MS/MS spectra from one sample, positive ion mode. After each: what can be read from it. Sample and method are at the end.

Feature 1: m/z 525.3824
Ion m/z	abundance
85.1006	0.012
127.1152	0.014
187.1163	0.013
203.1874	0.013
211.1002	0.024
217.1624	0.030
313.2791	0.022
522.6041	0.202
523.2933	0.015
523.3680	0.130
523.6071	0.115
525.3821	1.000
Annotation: Ion formula probably C28H54NaO7+. This scan alone may not settle the call. RT = 8.6 min

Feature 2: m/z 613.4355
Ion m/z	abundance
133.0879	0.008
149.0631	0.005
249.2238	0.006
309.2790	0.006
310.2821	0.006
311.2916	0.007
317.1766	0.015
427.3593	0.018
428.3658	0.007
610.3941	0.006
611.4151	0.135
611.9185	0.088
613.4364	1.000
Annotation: Ion formula probably C32H62NaO9+. This ion alone may not settle the call. RT = 8.5 min

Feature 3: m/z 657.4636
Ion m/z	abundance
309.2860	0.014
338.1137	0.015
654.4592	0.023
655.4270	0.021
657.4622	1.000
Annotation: Ion formula probably C34H66NaO10+. This scan alone may not settle the call. RT = 8.5 min

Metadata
Source: Homo sapiens
MS platform: maXis
Study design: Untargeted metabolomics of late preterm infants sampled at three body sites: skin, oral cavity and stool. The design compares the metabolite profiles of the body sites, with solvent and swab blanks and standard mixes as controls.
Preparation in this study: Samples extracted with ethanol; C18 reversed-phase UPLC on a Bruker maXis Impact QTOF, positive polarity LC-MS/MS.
Material: oral cavity swab
Method: C18 RP-UPLC maXis Impact positive mode
Clinical group: healthy late preterm infant
Repository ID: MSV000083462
